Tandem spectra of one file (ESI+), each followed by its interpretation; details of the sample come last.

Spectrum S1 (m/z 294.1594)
257.1181 6
241.1087 24
226.1237 7 C15H16NO+ (loss of C3H4N2)
222.0919 7 C15H12NO+ (loss of C3H8N2)
212.1081 8 C14H14NO+ (loss of C4H6N2)
211.0985 10
210.0894 12 C14H12NO+ (loss of C4H8N2)
207.1156 23 C16H15+ (loss of C2H5N3O)
193.1171 5
189.1151 14 C12H15NO+•
188.1075 7 C12H14NO+
185.0817 21 C12H11NO+•
184.0772 12
183.0673 11 C12H9NO+•
173.0825 26 C11H11NO+•
172.0765 11 C11H10NO+
160.0757 8 C10H10NO+
159.0685 100 C10H9NO+•
Annotation?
Ion formula probably C18H20N3O+. Confidence 0.66. Retention 6.9 min.

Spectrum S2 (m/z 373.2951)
326.3456 16
317.2071 14
185.1536 18 C11H21O2+
171.1374 13 C10H19O2+
168.1458 19
167.1440 45
154.1416 28
153.1275 90 C10H17O+
149.1327 100 C11H17+
135.1171 50 C10H15+
125.1324 20 C9H17+
125.0949 20 C8H13O+
119.0169 51
111.1183 17
107.0850 25 C8H11+
105.0008 21
97.0663 13
69.0713 18
Identity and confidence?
Ion formula probably C21H41O5+. Confidence 0.55. Retention 7.7 min.

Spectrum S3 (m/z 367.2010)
367.2018 100
352.2602 7
288.1960 6
269.0880 6
268.0836 13 C15H12N2O3+•
267.0782 4
256.0802 5
255.0761 50 C14H11N2O3+
240.1361 3 C16H18NO+
240.0655 3 C14H10NO3+
227.0552 3
210.0570 3
209.0734 3
186.0542 2 C11H8NO2+
184.0771 3
172.0747 4 C11H10NO+
159.0682 15 C10H9NO+•
95.0859 2 C7H11+
Identity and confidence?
Ion C22H27N2O3+, likely [M+H]+ of C22H26N2O3; structure open. Confidence 0.77. Retention 8.2 min.

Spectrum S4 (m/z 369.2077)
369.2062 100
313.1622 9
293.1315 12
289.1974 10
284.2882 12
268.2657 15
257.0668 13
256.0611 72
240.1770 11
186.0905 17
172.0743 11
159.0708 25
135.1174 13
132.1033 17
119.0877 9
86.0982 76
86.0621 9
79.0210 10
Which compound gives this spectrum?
Small ions: 135.1174 C10H15+. No confident formula. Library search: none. Retention 8.3 min.

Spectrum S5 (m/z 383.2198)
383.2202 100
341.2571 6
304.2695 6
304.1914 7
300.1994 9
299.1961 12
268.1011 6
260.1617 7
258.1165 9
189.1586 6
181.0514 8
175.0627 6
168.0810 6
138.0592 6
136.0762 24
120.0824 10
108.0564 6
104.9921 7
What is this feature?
Small ions: 136.0762 C8H10NO+. Often a marker: 136.0762 (tyrosine immonium); isomers are possible. No confident formula. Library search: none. Retention 8.3 min.

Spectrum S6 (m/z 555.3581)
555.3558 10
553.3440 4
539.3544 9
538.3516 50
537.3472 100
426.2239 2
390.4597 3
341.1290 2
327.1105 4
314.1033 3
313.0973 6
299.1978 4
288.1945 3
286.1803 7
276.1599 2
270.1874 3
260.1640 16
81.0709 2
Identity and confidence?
Neutral losses: H2O to 537.3472. Formula candidates: C36H47N2O3+ 0.15. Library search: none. Retention 8.5 min.

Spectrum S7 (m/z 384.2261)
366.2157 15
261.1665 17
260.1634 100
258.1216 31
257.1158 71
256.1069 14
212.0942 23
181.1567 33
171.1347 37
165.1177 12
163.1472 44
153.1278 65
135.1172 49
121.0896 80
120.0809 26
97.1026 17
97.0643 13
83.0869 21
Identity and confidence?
Neutral losses: H2O to 366.2157. Small ions: 153.1278 C10H17O+, 135.1172 C10H15+, 120.0809 C8H10N+. Often a marker: 120.0809 (phenylalanine immonium); isomers are possible. No confident formula. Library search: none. Retention 8.6 min.

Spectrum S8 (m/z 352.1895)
352.1892 29 precursor
322.1684 3
294.1350 2
253.0714 3
252.0862 2
251.0836 2
242.0690 4
241.0685 12
240.1725 1
240.0648 100 C14H10NO3+
239.0825 5
235.0883 2
227.1286 1
224.0449 2
222.0542 2
213.0528 2
210.0791 1
121.1034 1
What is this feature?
Ion formula probably C22H26NO3+. Confidence 0.77. Retention 8.8 min.

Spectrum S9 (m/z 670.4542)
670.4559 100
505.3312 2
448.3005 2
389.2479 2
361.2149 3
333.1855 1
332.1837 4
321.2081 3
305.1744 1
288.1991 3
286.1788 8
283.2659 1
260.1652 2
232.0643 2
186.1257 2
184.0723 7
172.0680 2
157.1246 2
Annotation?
No confident formula. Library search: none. Retention 8.9 min.

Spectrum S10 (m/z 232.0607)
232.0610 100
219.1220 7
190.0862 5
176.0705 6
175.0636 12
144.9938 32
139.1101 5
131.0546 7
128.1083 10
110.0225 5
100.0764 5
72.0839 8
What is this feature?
[M+Na]+ of C7H15NO4S; best candidate, uncertain: 3[N-Morpholino]propane sulfonic acid, O=S(=O)(O)CCCN1CCOCC1. Retention 8.9 min.

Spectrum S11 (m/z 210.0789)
210.0784 100 precursor
197.0724 14
196.0637 55 C6H14NO4S+ (loss of CH2)
184.0915 5
183.0914 64
182.0888 6
181.0706 5
168.0676 73 C5H14NO3S+ (loss of C2H2O)
155.1541 7
150.0657 9
148.1268 8
144.0662 5 C6H10NO3+ (loss of CH6OS)
128.1067 8 C7H14NO+ (loss of H2O3S)
123.0107 39 C3H7O3S+ (loss of C4H9NO)
100.0741 16
90.0341 6 C6H4N+
70.0677 7
Annotation?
[M+H]+ of C7H15NO4S; best candidate, uncertain: 3[N-Morpholino]propane sulfonic acid, O=S(=O)(O)CCCN1CCOCC1. Confidence 0.69. Retention 9.0 min.
Chance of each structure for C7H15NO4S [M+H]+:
- 3[N-Morpholino]propane sulfonic acid, O=S(=O)(O)CCCN1CCOCC1 (0.69)
- none of these (0.31)

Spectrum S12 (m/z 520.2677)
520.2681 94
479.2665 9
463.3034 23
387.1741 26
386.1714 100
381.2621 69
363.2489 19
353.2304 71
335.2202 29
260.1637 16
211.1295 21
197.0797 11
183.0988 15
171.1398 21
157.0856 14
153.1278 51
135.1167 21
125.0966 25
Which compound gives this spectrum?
Small ions: 153.1278 C10H17O+, 135.1167 C10H15+, 125.0966 C8H13O+. No confident formula. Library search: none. Retention 9.3 min.

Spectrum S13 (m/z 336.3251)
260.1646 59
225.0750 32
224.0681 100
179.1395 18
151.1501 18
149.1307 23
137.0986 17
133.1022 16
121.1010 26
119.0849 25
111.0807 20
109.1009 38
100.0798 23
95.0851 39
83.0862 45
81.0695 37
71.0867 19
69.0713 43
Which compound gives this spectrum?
Ion formula probably C22H42NO+. Retention 9.4 min.

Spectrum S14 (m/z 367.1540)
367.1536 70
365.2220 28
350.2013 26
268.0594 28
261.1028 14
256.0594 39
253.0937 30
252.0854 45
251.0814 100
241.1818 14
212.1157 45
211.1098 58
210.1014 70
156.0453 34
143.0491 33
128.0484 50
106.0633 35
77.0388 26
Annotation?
Small ions: 77.0388 C6H5+. No confident formula. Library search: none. Retention 9.4 min.

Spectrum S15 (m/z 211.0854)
211.0851 100 precursor
198.0690 5
197.0819 5
196.0620 41 C12H8N2O+•
184.0957 11
183.0901 64 C12H11N2+ (loss of CO)
182.0804 13
181.0772 7
169.0714 18
168.0934 6
168.0681 88 C11H8N2+•
166.0466 7
150.0648 6
142.0535 4
132.1035 4
123.0110 18
100.0759 4
88.0756 18
Identity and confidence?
Likely Pyocyanin, C[n+]1c2ccccc2nc2c([O-])cccc21 (C13H10N2O, [M+H]+). Confidence 0.87. Retention 9.7 min.
Chance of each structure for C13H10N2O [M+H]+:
- Pyocyanin, C[n+]1c2ccccc2nc2c([O-])cccc21 (0.87)
- none of these (0.13)

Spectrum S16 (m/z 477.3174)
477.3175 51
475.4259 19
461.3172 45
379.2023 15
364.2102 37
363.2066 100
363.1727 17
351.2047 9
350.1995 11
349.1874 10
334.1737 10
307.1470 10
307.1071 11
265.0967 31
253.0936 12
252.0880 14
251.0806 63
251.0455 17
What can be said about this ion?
Ion formula probably C26H46NaO6+. A better scan would help confirm this. Some main peaks are unassigned, so the spectrum may be mixed. Retention 9.7 min.

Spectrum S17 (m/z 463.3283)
463.3276 100 precursor
461.3113 1
447.2900 1
374.2049 1
364.2115 1
352.2073 3
351.2036 14 C22H27N2O2+
324.1939 2 C21H26NO2+
322.1656 1
253.0910 1
252.0859 1
251.0761 1
240.0829 2
239.0813 3 C14H11N2O2+
238.0828 1
236.0650 1
219.1688 1
176.1405 1
Identity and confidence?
Ion C30H43N2O2+, likely [M+H]+ of C30H42N2O2; structure open. A better scan would help confirm this. Confidence 0.90. Retention 10.0 min.
Chance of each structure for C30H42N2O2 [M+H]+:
- 1,4-bis(octylamino)anthracene-9,10-dione, CCCCCCCCNc1ccc(NCCCCCCCC)c2c1C(=O)c1ccccc1C2=O (0.17)
- 1,4-bis(2-ethylhexylamino)anthracene-9,10-dione, CCCCC(CC)CNc1ccc(NCC(CC)CCCC)c2c1C(=O)c1ccccc1C2=O (0.12)
- 1,5-bis(octylamino)anthracene-9,10-dione, CCCCCCCCNc1cccc2c1C(=O)c1cccc(NCCCCCCCC)c1C2=O (0.10)
- 1,8-bis(octylamino)anthracene-9,10-dione, CCCCCCCCNc1cccc2c1C(=O)c1c(NCCCCCCCC)cccc1C2=O (0.06)
- none of these (0.55)

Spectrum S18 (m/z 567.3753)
567.3740 35 precursor
496.2907 3
454.2458 4
435.2867 6
434.2854 38
433.2812 100
415.2697 4
397.1722 4 C22H25N2O5+
349.2254 4 C23H29N2O+
347.1754 3
322.1616 8 C17H24NO5+
321.1570 12 C20H21N2O2+
288.1921 8
287.1830 9
286.1778 38 C18H24NO2+
265.0960 6 C16H13N2O2+
263.0777 4
244.1672 4
What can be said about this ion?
Ion C34H51N2O5+, likely [M+H]+ of C34H50N2O5; structure open. Confidence 0.81. Retention 10.0 min.

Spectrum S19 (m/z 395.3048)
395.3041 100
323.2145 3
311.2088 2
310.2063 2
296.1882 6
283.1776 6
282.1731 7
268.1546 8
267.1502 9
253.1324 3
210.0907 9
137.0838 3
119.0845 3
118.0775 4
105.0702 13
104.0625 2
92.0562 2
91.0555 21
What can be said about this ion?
Small ions: 105.0702 C8H9+. No confident formula. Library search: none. Retention 10.2 min.

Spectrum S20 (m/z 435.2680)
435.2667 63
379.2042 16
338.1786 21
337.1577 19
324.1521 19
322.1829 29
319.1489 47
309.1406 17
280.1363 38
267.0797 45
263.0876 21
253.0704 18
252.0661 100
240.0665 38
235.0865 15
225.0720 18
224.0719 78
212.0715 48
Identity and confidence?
Neutral losses: C4H8 to 379.2042. No confident formula. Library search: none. Retention 10.3 min.

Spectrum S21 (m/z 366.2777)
366.2774 100 precursor
354.9298 1
337.2323 1
323.2225 2 C22H29NO+•
310.2088 2
309.2065 8 C21H27NO+•
308.2322 1
308.1996 16 C21H26NO+ (loss of C4H10)
296.1938 1
295.1877 1
294.1833 7 C20H24NO+ (loss of C5H12)
285.2989 1
284.2922 2
268.1671 1 C18H22NO+ (loss of C7H14)
253.0973 1
252.0870 2
251.0790 1
235.0955 1
What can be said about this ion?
Ion formula probably C25H36NO+. A better scan would help confirm this. Confidence 0.71. Retention 10.4 min.

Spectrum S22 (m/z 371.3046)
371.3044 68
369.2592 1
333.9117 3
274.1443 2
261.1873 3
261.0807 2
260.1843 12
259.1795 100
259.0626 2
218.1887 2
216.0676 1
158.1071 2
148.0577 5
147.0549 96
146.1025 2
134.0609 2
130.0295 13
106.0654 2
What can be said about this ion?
Formula candidates: C24H39N2O+ 0.72. The first would be C24H38N2O as [M+H]+. Under C24H39N2O+: main product ions: 259.1795 C16H23N2O+, 147.0549 C8H7N2O+. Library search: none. Retention 10.4 min.

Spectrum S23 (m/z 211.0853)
211.0868 100 precursor
197.0684 18
196.0611 42 C12H8N2O+•
184.0960 8
183.0903 27 C12H11N2+ (loss of CO)
182.0820 8 C12H10N2+•
169.1619 5
169.0737 7
168.0681 74 C11H8N2+•
166.0545 7
156.0826 7
154.0655 6 C11H8N+ (loss of C2H3NO)
142.1207 5
139.0482 5
123.0574 6
123.0116 6
104.0564 7
77.0390 7 C6H5+
Which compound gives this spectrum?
Ion formula probably C13H11N2O+. The call may need more than this one scan. Confidence 0.75. Retention 11.8 min.

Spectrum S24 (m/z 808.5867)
808.5847 100 precursor
751.5187 6
750.5151 22
749.5093 52 C41H75NaO8P+ (loss of C3H9N)
627.5333 2
626.5240 21
625.5191 55
604.5389 8
603.5406 21
526.3293 3
467.2532 3 C23H41NaO6P+
441.2459 2
265.2527 4 C18H33O+
185.0759 2
149.1342 2
147.9888 3
146.9823 62 C2H5NaO4P+
86.0970 10 C5H12N+
Annotation?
Ion C44H84NNaO8P+, likely [M+Na]+ of C44H84NO8P; structure open. Confidence 0.70. Retention 12.9 min.

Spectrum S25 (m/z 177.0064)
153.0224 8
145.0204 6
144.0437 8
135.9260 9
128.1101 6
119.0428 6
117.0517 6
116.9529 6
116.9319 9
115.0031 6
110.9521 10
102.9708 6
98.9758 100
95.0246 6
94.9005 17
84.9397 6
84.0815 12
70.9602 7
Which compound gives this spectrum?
Likely inorganic or metal-containing ion. A better scan would help confirm this. Confidence 0.74. Retention 13.6 min.

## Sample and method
Source: Pseudomonas aeruginosa
Instrument: impact
Preparation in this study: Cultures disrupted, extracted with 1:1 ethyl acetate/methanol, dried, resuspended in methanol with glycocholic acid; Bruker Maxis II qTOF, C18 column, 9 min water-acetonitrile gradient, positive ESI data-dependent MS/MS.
Run details: porcine gastric mucin % w/v: 0.5; strain: PAO1; medium: SCFM3 artificial sputum medium; setting: static 24-well plate, 37 C; time: 72 h
Project: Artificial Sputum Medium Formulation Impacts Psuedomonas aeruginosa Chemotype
